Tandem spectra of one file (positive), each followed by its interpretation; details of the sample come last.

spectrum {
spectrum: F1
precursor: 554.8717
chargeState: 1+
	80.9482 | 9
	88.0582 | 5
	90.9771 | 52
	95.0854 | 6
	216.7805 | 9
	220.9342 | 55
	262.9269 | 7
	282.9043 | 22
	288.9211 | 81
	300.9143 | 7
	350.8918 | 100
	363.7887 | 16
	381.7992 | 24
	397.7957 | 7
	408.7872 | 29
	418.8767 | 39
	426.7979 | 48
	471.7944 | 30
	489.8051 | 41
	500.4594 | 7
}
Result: Likely inorganic or metal-containing ion. Elutes at 5.0 min. Energy setting: 25.

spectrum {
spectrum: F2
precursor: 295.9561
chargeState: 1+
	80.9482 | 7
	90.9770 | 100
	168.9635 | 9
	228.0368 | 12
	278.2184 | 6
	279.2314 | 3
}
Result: Likely inorganic or metal-containing ion. Elutes at 5.0 min. Energy setting: 25.

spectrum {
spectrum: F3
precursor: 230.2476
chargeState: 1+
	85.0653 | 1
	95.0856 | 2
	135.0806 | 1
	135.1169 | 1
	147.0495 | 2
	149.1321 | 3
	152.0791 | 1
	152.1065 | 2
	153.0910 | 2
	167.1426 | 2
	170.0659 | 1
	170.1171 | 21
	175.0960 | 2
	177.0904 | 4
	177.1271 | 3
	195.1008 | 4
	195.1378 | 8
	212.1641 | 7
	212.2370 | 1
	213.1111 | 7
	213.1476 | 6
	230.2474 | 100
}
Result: Tentative composition C14H32NO+. The call may need more than this one scan. Elutes at 5.1 min. Energy setting: 25.

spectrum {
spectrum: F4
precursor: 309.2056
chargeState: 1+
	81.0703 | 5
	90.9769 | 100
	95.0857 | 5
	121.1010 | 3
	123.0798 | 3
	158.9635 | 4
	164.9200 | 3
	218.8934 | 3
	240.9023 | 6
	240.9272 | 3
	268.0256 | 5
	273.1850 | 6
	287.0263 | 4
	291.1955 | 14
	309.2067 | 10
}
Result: Tentative composition C18H29O4+. This ion alone may not settle the call. The spectrum may be mixed. Elutes at 5.1 min. Energy setting: 25.

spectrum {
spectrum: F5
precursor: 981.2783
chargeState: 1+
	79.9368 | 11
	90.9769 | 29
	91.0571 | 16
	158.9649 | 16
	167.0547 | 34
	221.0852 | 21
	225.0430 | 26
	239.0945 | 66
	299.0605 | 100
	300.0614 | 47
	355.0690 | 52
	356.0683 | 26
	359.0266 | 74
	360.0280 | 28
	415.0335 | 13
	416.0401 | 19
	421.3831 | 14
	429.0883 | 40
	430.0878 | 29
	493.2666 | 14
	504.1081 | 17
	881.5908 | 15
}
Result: Likely siloxane background ion. Elutes at 5.2 min. Energy setting: 25.

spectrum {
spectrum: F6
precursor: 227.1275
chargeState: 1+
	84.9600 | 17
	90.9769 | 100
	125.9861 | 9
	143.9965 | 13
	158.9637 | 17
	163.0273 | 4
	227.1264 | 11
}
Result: Tentative composition C12H19O4+. This ion alone may not settle the call. Some main peaks are unassigned, so the spectrum may be mixed. The spectrum may be mixed. Elutes at 5.2 min. Energy setting: 25.

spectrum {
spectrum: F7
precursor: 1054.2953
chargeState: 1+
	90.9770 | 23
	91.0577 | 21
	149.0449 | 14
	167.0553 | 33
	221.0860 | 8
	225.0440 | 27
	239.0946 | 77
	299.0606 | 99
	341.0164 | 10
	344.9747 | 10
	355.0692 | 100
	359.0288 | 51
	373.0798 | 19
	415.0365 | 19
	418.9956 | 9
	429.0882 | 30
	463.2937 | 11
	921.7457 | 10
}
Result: Likely siloxane background ion. Elutes at 5.3 min. Energy setting: 25.

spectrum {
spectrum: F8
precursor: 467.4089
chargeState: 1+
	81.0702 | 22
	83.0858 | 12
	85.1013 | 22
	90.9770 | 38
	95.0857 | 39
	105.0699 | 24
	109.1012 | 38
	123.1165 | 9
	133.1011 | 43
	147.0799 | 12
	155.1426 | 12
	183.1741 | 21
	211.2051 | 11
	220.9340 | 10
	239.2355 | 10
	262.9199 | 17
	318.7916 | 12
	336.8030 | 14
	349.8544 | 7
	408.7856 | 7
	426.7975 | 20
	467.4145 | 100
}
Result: Fragments with one fitting formula: 133.1011 C10H13+, 123.1165 C9H15+, 109.1012 C8H13+, 105.0699 C8H9+, 95.0857 C7H11+, 85.1013 C6H13+, 83.0858 C6H11+, 81.0702 C6H9+. Elutes at 5.4 min. Energy setting: 25.

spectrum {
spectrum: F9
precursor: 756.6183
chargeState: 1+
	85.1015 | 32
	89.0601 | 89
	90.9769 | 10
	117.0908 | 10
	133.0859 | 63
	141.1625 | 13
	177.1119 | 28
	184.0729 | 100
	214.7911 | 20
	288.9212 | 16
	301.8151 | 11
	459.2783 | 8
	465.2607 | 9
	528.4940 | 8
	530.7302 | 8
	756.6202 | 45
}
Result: Fragments with one fitting formula: 133.0859 C6H13O3+, 117.0908 C6H13O2+, 89.0601 C4H9O2+, 85.1015 C6H13+. Possible markers: 133.0859 (polyethylene glycol unit), 89.0601 (polyethylene glycol unit). Elutes at 5.5 min. Energy setting: 25.

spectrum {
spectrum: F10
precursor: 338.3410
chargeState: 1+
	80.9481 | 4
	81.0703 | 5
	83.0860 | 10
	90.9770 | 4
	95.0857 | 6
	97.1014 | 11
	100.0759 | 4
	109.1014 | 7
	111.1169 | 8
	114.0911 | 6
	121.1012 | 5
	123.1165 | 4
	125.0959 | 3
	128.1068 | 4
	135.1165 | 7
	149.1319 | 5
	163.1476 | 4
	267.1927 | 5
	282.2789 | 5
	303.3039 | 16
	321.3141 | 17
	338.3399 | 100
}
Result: The ion is C22H44NO+. Class: Fatty Acyls. The spectrum may be mixed. Elutes at 5.5 min. Energy setting: 25.
Fragment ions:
81.0703 C6H9+
83.0860 C6H11+
95.0857 C7H11+
97.1014 C7H13+
100.0759 C5H10NO+
109.1014 C8H13+
111.1169 C8H15+
114.0911 C6H12NO+
121.1012 C9H13+
123.1165 C9H15+
125.0959 C8H13O+
128.1068 C7H14NO+
135.1165 C10H15+
149.1319 C11H17+
163.1476 C12H19+
282.2789 C18H36NO+ (loss of C4H8)
303.3039 C22H39+ (loss of H2O + NH3)
338.3399 C22H44NO+ precursor

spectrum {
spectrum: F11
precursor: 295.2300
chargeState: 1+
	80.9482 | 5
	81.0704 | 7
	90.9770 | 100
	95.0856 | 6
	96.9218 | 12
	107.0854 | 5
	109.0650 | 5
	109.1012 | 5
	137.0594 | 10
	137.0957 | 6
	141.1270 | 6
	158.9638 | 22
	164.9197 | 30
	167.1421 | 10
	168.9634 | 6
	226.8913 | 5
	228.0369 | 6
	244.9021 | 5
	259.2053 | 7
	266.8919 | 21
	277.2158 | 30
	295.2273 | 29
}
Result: Fragments with one fitting formula: 95.0856 C7H11+, 81.0704 C6H9+. Elutes at 5.5 min. Energy setting: 25.

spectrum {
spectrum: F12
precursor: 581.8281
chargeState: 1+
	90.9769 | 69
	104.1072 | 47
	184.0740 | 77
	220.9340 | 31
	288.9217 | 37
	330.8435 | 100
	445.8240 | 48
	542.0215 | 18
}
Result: Likely inorganic or metal-containing ion. Elutes at 5.6 min. Energy setting: 25.

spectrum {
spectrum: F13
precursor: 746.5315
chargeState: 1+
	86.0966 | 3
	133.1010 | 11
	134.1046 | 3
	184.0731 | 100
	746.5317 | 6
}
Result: A weak lead: PC 32:2;O, C40H76NO9P, [M+H]+. Elutes at 5.6 min. Energy setting: 25.
Fragment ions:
133.1010 C10H13+
184.0731 C5H15NO4P+
746.5317 C40H77NO9P+ precursor

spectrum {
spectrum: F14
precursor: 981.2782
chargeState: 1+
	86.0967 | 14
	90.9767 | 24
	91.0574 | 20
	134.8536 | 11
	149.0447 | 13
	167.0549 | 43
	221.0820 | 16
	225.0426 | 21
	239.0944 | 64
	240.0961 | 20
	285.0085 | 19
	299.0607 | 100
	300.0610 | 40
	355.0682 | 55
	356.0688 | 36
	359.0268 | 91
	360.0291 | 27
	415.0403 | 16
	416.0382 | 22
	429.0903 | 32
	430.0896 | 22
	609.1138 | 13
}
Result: Likely siloxane background ion. Elutes at 5.7 min. Energy setting: 25.

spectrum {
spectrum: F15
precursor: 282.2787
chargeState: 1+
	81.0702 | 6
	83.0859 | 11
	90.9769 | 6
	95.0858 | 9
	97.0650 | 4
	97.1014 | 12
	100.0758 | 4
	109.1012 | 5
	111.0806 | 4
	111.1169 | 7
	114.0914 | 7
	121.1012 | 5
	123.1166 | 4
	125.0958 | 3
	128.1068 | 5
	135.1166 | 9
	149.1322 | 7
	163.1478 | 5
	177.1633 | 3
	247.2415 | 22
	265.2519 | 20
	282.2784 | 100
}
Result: A weak lead: FA 18:1 amide, C18H35NO, [M+H]+. Elutes at 5.7 min. Energy setting: 25.
Fragment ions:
81.0702 C6H9+
83.0859 C6H11+
95.0858 C7H11+
97.0650 C6H9O+
97.1014 C7H13+
100.0758 C5H10NO+
109.1012 C8H13+
111.0806 C7H11O+
111.1169 C8H15+
114.0914 C6H12NO+
121.1012 C9H13+
123.1166 C9H15+
125.0958 C8H13O+
128.1068 C7H14NO+
135.1166 C10H15+
149.1322 C11H17+
247.2415 C18H31+ (loss of H2O + NH3)
265.2519 C18H33O+ (loss of NH3)
282.2784 C18H36NO+ precursor

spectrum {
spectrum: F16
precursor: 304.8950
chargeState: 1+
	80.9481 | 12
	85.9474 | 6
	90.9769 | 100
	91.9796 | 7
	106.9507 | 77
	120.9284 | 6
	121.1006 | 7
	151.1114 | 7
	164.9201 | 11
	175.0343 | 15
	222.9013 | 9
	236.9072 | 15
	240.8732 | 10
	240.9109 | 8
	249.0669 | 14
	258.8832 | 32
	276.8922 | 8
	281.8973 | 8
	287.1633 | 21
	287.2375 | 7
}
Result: Likely inorganic or metal-containing ion. Elutes at 5.8 min. Energy setting: 25.

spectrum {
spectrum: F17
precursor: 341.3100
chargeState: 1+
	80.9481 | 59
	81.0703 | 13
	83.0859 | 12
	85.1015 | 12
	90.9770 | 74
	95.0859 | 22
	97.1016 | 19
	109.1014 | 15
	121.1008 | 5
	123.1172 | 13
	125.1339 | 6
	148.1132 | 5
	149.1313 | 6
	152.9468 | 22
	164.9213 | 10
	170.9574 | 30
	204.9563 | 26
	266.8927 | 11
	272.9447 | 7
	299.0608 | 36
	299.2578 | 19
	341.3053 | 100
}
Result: Fragments with one fitting formula: 123.1172 C9H15+, 121.1008 C9H13+, 109.1014 C8H13+, 97.1016 C7H13+, 95.0859 C7H11+, 85.1015 C6H13+, 83.0859 C6H11+, 81.0703 C6H9+. Elutes at 5.8 min. Energy setting: 25.

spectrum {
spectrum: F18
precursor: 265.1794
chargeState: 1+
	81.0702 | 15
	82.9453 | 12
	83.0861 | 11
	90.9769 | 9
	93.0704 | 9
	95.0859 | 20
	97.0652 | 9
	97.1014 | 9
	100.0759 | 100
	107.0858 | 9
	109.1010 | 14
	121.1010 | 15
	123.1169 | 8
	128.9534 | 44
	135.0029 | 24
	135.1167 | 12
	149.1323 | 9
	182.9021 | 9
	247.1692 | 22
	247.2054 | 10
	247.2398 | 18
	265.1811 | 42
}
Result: Tentative composition C16H25O3+. The call may need more than this one scan. The spectrum may be mixed. Elutes at 5.9 min. Energy setting: 25.

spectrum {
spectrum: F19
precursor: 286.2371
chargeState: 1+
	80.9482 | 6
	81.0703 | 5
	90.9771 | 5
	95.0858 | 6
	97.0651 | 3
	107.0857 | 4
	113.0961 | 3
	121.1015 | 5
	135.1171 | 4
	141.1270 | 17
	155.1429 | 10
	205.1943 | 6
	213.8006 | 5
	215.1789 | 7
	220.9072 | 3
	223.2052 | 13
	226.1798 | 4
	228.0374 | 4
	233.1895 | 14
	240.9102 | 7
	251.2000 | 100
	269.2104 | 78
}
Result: Ion C16H32NO3+, likely [M+NH4]+ of C16H28O3; structure open. Elutes at 6.0 min. Energy setting: 25.
Fragment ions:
81.0703 C6H9+
95.0858 C7H11+
121.1015 C9H13+
135.1171 C10H15+
141.1270 C9H17O+
155.1429 C10H19O+
205.1943 C15H25+ (loss of CH7NO3)
215.1789 C16H23+ (loss of H9NO3)
223.2052 C15H27O+ (loss of CH5NO2)
226.1798 C13H24NO2+ (loss of C3H8O)
233.1895 C16H25O+ (loss of 2 H2O + NH3)
251.2000 C16H27O2+ (loss of H2O + NH3)
269.2104 C16H29O3+ (loss of NH3)

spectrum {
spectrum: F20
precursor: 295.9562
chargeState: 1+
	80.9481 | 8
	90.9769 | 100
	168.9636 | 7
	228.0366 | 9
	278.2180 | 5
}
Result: Likely inorganic or metal-containing ion. Elutes at 6.0 min. Energy setting: 25.

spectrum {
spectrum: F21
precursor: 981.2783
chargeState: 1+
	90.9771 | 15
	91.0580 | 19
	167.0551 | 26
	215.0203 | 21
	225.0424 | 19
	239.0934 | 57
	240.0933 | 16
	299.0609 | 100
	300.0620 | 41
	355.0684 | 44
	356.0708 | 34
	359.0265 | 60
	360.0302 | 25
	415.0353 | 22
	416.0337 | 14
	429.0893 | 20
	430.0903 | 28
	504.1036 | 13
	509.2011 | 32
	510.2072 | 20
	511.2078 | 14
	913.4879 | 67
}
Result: Likely siloxane background ion. Elutes at 6.1 min. Energy setting: 25.

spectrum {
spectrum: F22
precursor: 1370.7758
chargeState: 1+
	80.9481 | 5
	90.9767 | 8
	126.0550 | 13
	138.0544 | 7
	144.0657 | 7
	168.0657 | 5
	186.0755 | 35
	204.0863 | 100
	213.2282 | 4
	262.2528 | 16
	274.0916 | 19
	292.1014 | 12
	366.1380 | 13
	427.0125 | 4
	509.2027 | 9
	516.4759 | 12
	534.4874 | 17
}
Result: Fragments with one fitting formula: 168.0657 C8H10NO3+, 144.0657 C6H10NO3+, 126.0550 C6H8NO2+. Elutes at 6.1 min. Energy setting: 25.

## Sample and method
Source: Homo sapiens
Instrument: ABI Sciex 6600 TripleTOF
Sample: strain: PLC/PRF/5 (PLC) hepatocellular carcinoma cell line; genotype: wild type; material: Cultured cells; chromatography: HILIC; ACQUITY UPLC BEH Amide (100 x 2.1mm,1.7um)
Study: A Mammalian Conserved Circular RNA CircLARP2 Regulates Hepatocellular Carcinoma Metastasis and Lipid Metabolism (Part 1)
